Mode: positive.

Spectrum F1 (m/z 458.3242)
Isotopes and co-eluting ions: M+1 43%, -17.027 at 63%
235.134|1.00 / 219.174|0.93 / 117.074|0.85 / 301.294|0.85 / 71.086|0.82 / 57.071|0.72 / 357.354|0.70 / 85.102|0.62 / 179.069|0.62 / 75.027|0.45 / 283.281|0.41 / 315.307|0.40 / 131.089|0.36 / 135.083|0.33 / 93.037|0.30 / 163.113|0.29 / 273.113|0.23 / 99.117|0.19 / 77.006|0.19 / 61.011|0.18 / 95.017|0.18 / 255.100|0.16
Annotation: Best ion formula, uncertain: C28H44NO4+. RT 17.0 min. Collision energy 30.

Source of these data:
Organism: Homo sapiens
Acquired on: Agilent 6545 QTOF
Preparation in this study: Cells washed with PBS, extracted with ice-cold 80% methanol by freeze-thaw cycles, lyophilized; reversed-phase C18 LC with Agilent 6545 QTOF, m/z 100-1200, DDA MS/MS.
This injection: genotype: KDM2B knockdown (shKDM2B); extract: 80% methanol; material: breast cancer cells; strain: MDA-MB-231; chromatography: Reversed phase; Agilent InfityLab Poroshell 120 SB-C18 (100 x 2.1mm, 2.7um)
Dataset: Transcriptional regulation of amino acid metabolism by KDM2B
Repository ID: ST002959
